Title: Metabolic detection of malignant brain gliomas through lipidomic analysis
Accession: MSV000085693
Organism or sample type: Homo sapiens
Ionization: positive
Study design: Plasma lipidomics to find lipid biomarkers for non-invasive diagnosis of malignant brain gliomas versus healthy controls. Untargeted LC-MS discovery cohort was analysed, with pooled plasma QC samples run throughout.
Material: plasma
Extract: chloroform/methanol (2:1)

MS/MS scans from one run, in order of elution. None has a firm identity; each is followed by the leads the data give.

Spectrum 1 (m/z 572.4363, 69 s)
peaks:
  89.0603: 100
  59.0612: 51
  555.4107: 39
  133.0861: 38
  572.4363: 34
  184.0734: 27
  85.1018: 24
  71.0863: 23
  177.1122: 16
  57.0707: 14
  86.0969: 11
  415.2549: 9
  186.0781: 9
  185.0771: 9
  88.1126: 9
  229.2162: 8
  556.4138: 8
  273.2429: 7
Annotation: Tentatively CCCCCCCCCCOCCOCCOCCOCCOCCOCCOCCOCCOCCO or a related isomer (C28H58O10, [M+NH4]+).
Annotated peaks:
  572.4363 C28H62NO10+ precursor
  555.4107 C28H59O10+ loss of NH3
  415.2549 C18H39O10+ loss of C10H23N
  273.2429 C16H33O3+
  229.2162 C14H29O2+
  184.0734 C9H12O4+•
  177.1122 C8H17O4+
  133.0861 C6H13O3+
  89.0603 C4H9O2+
  85.1018 C6H13+
  71.0863 C5H11+
  57.0707 C4H9+
Chance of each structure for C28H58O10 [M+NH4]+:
  CCCCCCCCCCOCCOCCOCCOCCOCCOCCOCCOCCOCCO (0.67)
  CC(C)CCCCCCCOCCOCCOCCOCCOCCOCCOCCOCCOCCO (0.03)
  not listed (0.30)

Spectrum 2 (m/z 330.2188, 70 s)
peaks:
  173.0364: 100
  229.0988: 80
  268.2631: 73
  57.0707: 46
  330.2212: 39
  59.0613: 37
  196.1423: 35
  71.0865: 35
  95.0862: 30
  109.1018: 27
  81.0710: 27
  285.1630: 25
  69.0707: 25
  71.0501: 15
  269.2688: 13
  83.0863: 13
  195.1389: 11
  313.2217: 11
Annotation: Losses from the precursor: C2H7N to 285.1630. Fragments with one fitting formula: 109.1018 C8H13+, 95.0862 C7H11+, 83.0863 C6H11+, 81.0710 C6H9+, 71.0865 C5H11+, 71.0501 C4H7O+, 69.0707 C5H9+, 59.0613 C2H7N2+, 57.0707 C4H9+.

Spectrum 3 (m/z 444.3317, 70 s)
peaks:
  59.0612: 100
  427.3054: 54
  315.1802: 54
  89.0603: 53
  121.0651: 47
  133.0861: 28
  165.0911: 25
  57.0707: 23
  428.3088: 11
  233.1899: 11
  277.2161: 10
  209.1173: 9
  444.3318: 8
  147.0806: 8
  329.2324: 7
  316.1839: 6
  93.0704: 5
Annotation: Composition C24H46NO6+; not identified further.
Annotated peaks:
  444.3318 C24H46NO6+ precursor
  427.3054 C24H43O6+ loss of NH3
  329.2324 C18H33O5+ loss of C6H13NO
  315.1802 C16H27O6+ loss of C8H19N
  233.1899 C16H25O+
  209.1173 C12H17O3+
  165.0911 C10H13O2+
  147.0806 C10H11O+
  121.0651 C8H9O+
  93.0704 C7H9+
  57.0707 C4H9+

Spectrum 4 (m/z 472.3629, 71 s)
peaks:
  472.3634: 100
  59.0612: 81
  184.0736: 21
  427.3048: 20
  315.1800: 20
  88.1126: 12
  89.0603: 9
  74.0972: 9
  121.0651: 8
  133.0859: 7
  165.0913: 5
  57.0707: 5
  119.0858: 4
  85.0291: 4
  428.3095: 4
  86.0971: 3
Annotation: Ion formula probably C26H50NO6+.

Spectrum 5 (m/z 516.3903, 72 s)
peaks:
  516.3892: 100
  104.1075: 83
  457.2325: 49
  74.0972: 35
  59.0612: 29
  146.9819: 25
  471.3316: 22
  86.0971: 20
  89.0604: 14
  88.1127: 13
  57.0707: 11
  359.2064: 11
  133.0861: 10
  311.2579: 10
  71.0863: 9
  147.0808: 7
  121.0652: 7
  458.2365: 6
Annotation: Ion formula probably C28H54NO7+. This scan alone may not settle the call.
Annotated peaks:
  516.3892 C28H54NO7+ precursor
  471.3316 C26H47O7+ loss of C2H7N
  359.2064 C18H31O7+ loss of C10H23N
  311.2579 C19H35O3+
  147.0808 C10H11O+
  121.0652 C8H9O+
  71.0863 C5H11+
  57.0707 C4H9+

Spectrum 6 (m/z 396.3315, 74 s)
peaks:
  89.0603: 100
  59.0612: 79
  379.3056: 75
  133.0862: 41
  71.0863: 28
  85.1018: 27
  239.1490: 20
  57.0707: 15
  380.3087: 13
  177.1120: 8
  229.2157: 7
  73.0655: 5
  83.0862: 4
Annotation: Tentatively 2-[2-[2-[2-(2-decoxyethoxy)ethoxy]ethoxy]ethoxy]ethanol, CCCCCCCCCCOCCOCCOCCOCCOCCO or a related isomer (C20H42O6, [M+NH4]+).
Annotated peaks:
  379.3056 C20H43O6+ loss of NH3
  239.1490 C10H23O6+ loss of C10H23N
  177.1120 C8H17O4+
  133.0862 C6H13O3+
  89.0603 C4H9O2+
  85.1018 C6H13+
  83.0862 C6H11+
  73.0655 C4H9O+
  71.0863 C5H11+
  57.0707 C4H9+
Chance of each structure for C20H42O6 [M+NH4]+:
  2-[2-[2-[2-(2-decoxyethoxy)ethoxy]ethoxy]ethoxy]ethanol, CCCCCCCCCCOCCOCCOCCOCCOCCO (0.51)
  CCCCC(C)CCCCOCCOCCOCCOCCOCCO (0.06)
  CCCCCCC(C)CCOCCOCCOCCOCCOCCO (0.05)
  CC(C)CCCCCCCOCCOCCOCCOCCOCCO (0.04)
  CCCCCC(C)CCCOCCOCCOCCOCCOCCO (0.04)
  not listed (0.30)

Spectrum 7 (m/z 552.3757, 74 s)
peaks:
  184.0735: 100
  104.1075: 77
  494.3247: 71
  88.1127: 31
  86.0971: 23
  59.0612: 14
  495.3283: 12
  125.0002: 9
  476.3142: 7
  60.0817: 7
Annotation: Fragments with one fitting formula: 104.1075 C5H14NO+, 88.1127 C5H14N+, 86.0971 C5H12N+, 60.0817 C3H10N+, 59.0612 C2H7N2+. Often a marker: 104.1075 (choline); isomers are possible.

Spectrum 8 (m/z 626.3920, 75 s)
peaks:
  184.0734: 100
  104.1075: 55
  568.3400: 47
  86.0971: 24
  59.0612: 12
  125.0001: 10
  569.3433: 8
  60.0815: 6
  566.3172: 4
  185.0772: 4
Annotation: Fragments with one fitting formula: 104.1075 C5H14NO+, 86.0971 C5H12N+, 60.0815 C3H10N+, 59.0612 C2H7N2+. Often a marker: 104.1075 (choline); isomers are possible.

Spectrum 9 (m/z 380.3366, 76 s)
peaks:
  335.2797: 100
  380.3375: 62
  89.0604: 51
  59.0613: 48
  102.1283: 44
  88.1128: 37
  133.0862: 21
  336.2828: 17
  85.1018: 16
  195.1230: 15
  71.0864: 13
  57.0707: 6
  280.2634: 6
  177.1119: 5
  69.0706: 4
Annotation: Ion formula probably C20H46NO5+. Class: Organooxygen compounds.
Annotated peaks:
  380.3375 C20H46NO5+ precursor
  335.2797 C18H39O5+ loss of C2H7N
  280.2634 C18H34NO+ loss of C2H12O4
  195.1230 C8H19O5+ loss of C12H27N
  85.1018 C6H13+
  71.0864 C5H11+
  69.0706 C5H9+
  57.0707 C4H9+

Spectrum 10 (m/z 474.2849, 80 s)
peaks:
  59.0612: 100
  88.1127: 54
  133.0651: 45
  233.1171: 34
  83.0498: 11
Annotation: Fragments with one fitting formula: 88.1127 C5H14N+, 83.0498 C5H7O+, 59.0612 C2H7N2+.

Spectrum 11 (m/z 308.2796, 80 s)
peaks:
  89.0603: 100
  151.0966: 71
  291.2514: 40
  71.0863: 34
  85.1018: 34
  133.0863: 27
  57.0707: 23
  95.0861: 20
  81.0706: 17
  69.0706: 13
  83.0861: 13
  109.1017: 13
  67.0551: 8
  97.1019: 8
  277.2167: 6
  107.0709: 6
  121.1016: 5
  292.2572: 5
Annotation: Tentatively 2-[2-(2-decoxyethoxy)ethoxy]ethanol, CCCCCCCCCCOCCOCCOCCO or a related isomer (C16H34O4, [M+NH4]+). Class: Organooxygen compounds.
Annotated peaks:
  151.0966 C6H15O4+ loss of C10H23N
  121.1016 C9H13+ loss of C7H25NO4
  109.1017 C8H13+ loss of C8H25NO4
  107.0709 C4H11O3+
  97.1019 C7H13+
  95.0861 C7H11+
  85.1018 C6H13+
  83.0861 C6H11+
  81.0706 C6H9+
  71.0863 C5H11+
  69.0706 C5H9+
  67.0551 C5H7+
  57.0707 C4H9+
Chance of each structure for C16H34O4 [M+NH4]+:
  2-[2-(2-decoxyethoxy)ethoxy]ethanol, CCCCCCCCCCOCCOCCOCCO (0.51)
  2-[2-[2-(8-methylnonoxy)ethoxy]ethoxy]ethanol, CC(C)CCCCCCCOCCOCCOCCO (0.11)
  not listed (0.38)

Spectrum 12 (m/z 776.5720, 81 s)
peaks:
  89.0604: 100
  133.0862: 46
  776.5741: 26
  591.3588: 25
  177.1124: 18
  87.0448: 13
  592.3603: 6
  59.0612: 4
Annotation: Ion formula probably C38H82NO14+.
Annotated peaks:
  776.5741 C38H82NO14+ precursor
  591.3588 C26H55O14+ loss of C12H27N
  177.1124 C8H17O4+
  133.0862 C6H13O3+
  89.0604 C4H9O2+
  87.0448 C4H7O2+
Chance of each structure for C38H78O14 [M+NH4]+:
  CCCCCCCCCCCCOCCOCCOCCOCCOCCOCCOCCOCCOCCOCCOCCOCCOCCO (0.42)
  not listed (0.58)

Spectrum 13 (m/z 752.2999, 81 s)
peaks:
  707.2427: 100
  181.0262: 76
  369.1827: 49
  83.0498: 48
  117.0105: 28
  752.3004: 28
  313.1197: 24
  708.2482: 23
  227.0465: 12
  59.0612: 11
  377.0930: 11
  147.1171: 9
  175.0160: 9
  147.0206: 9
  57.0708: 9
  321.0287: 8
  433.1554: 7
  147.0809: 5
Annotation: Losses from the precursor: C2H7N to 707.2427. Fragments with one fitting formula: 147.1171 C11H15+, 83.0498 C5H7O+, 59.0612 C2H7N2+, 57.0708 C4H9+.

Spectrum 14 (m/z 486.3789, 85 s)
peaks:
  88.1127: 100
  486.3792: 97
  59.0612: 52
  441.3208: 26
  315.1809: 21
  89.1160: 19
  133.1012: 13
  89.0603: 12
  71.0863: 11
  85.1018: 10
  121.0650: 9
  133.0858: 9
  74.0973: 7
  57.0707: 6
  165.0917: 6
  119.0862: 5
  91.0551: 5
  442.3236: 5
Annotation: Ion formula probably C27H52NO6+.
Annotated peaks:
  486.3792 C27H52NO6+ precursor
  441.3208 C25H45O6+ loss of C2H7N
  315.1809 C16H27O6+ loss of C11H25N
  165.0917 C10H13O2+
  133.1012 C10H13+
  121.0650 C8H9O+
  119.0862 C9H11+
  91.0551 C7H7+
  85.1018 C6H13+
  71.0863 C5H11+
  57.0707 C4H9+

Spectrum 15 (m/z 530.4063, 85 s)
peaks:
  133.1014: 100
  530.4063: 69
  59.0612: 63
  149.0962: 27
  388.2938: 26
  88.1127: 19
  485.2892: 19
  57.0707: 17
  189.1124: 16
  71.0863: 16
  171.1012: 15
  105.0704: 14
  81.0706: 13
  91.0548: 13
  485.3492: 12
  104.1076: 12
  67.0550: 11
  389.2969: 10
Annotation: C29H56NO7+; most likely C29H52O7 as [M+NH4]+. No structure assigned. This scan alone may not settle the call.
Annotated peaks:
  530.4063 C29H56NO7+ precursor
  485.3492 C27H49O7+ loss of C2H7N
  189.1124 C9H17O4+
  149.0962 C10H13O+
  133.1014 C10H13+
  105.0704 C8H9+
  91.0548 C7H7+
  81.0706 C6H9+
  71.0863 C5H11+
  67.0550 C5H7+
  57.0707 C4H9+

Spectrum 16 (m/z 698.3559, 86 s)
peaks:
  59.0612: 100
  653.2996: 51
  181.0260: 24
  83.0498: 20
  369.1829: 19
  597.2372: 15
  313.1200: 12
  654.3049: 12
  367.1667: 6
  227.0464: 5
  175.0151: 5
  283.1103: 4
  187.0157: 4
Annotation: Losses from the precursor: C2H7N to 653.2996. Fragments with one fitting formula: 83.0498 C5H7O+, 59.0612 C2H7N2+.

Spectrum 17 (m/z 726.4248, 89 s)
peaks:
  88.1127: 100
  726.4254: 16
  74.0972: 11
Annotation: Fragments with one fitting formula: 88.1127 C5H14N+, 74.0972 C4H12N+.

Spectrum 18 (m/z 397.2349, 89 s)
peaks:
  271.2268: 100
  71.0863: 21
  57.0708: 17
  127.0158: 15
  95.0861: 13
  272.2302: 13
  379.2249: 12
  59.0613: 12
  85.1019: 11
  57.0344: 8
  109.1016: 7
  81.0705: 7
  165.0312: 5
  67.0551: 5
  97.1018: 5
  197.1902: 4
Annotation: C18H38O7P+; most likely C18H37O7P as [M+H]+. No structure assigned.
Annotated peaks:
  379.2249 C18H36O6P+ loss of H2O
  271.2268 C16H31O3+ loss of C2H7O4P
  197.1902 C13H25O+
  165.0312 C5H10O4P+
  127.0158 C2H8O4P+
  109.1016 C8H13+
  97.1018 C7H13+
  95.0861 C7H11+
  85.1019 C6H13+
  81.0705 C6H9+
  71.0863 C5H11+
  67.0551 C5H7+
  57.0708 C4H9+
  57.0344 C3H5O+
Chance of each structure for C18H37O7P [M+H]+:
  CCCCCCCCCCCCC(=O)OCC(O)COP(=O)(OC)OC (in silico) (0.08)
  CCCCCCCCCCCCC(=O)OCC(O)COP(=O)(O)OCC (in silico) (0.05)
  not listed (0.87)

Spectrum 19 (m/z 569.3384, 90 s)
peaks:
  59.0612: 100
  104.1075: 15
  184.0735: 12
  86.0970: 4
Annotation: Fragments with one fitting formula: 104.1075 C5H14NO+, 59.0612 C2H7N2+. Often a marker: 104.1075 (choline); isomers are possible.

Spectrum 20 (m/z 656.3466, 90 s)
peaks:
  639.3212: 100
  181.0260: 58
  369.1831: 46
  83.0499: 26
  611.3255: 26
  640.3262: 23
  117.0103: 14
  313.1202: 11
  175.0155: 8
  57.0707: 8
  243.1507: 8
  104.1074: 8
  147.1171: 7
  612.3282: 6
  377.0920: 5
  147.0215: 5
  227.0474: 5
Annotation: Losses from the precursor: NH3 to 639.3212, CH3NO to 611.3255. Fragments with one fitting formula: 147.1171 C11H15+, 104.1074 C5H14NO+, 83.0499 C5H7O+, 57.0707 C4H9+.

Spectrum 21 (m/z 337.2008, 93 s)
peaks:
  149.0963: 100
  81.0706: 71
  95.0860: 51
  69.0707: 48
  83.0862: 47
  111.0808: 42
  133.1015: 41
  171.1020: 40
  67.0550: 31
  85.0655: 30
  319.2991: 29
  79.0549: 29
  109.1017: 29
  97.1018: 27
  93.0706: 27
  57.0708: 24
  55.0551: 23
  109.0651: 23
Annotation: C19H29O5+; most likely C19H28O5 as [M+H]+. No structure assigned.
Annotated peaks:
  171.1020 C9H15O3+ loss of C10H14O2
  149.0963 C10H13O+ loss of C9H16O4
  133.1015 C10H13+
  111.0808 C7H11O+
  109.1017 C8H13+
  109.0651 C7H9O+
  97.1018 C7H13+
  95.0860 C7H11+
  93.0706 C7H9+
  85.0655 C5H9O+
  83.0862 C6H11+
  81.0706 C6H9+
  79.0549 C6H7+
  69.0707 C5H9+
  67.0550 C5H7+
  57.0708 C4H9+
  55.0551 C4H7+

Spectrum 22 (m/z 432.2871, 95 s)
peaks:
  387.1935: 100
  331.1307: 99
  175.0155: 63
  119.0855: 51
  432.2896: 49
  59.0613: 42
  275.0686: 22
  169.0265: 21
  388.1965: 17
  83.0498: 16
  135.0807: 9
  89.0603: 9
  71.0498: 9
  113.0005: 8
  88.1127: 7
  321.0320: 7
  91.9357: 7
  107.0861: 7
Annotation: Fragments with one fitting formula: 119.0855 C9H11+, 107.0861 C8H11+, 89.0603 C4H9O2+, 88.1127 C5H14N+, 83.0498 C5H7O+, 71.0498 C4H7O+, 59.0613 C2H7N2+.

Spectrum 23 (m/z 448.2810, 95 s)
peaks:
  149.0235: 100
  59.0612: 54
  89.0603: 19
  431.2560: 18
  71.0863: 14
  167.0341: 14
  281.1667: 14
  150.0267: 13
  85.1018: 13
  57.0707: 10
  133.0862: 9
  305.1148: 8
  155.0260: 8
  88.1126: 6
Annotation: Losses from the precursor: NH3 to 431.2560. Fragments with one fitting formula: 89.0603 C4H9O2+, 88.1126 C5H14N+, 85.1018 C6H13+, 71.0863 C5H11+, 59.0612 C2H7N2+, 57.0707 C4H9+. Often a marker: 89.0603 (polyethylene glycol unit); isomers are possible.

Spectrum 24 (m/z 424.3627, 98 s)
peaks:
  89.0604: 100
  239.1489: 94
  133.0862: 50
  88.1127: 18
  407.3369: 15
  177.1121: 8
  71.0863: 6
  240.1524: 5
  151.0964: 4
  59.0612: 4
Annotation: Likely Laureth-5, CCCCCCCCCCCCOCCOCCOCCOCCOCCO or a close isomer (C22H46O6, [M+NH4]+). Class: Organooxygen compounds.
Annotated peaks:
  407.3369 C22H47O6+ loss of NH3
  239.1489 C10H23O6+ loss of C12H27N
  151.0964 C6H15O4+
  71.0863 C5H11+
Chance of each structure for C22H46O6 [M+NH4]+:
  Laureth-5, CCCCCCCCCCCCOCCOCCOCCOCCOCCO (0.48)
  CCCCCCCCCCC(C)OCCOCCOCCOCCOCCO (0.17)
  CCCCCCCCCC(CC)OCCOCCOCCOCCOCCO (0.09)
  CCCCCCCC(CCCC)OCCOCCOCCOCCOCCO (0.04)
  not listed (0.22)

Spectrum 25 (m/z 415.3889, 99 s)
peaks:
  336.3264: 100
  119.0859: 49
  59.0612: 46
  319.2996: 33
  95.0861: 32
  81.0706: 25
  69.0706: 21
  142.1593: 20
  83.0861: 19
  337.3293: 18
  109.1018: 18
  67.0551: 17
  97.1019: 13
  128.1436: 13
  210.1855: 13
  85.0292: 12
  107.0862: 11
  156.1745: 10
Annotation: Tentative formulas, best first: C24H51N2O3+ (score 0.66, explains 95%). If right, neutral C24H50N2O3, [M+H]+. Assuming C24H51N2O3+: fragment formulas: 336.3264 C22H42NO+, 319.2996 C22H39O+, 210.1855 C13H24NO+, 156.1745 C10H22N+, 142.1593 C9H20N+, 128.1436 C8H18N+, 119.0859 C9H11+, 109.1018 C8H13+, 107.0862 C8H11+, 97.1019 C7H13+, 95.0861 C7H11+, 85.0292 C4H5O2+, 83.0861 C6H11+, 81.0706 C6H9+, 69.0706 C5H9+, 67.0551 C5H7+, 59.0612 C2H7N2+.
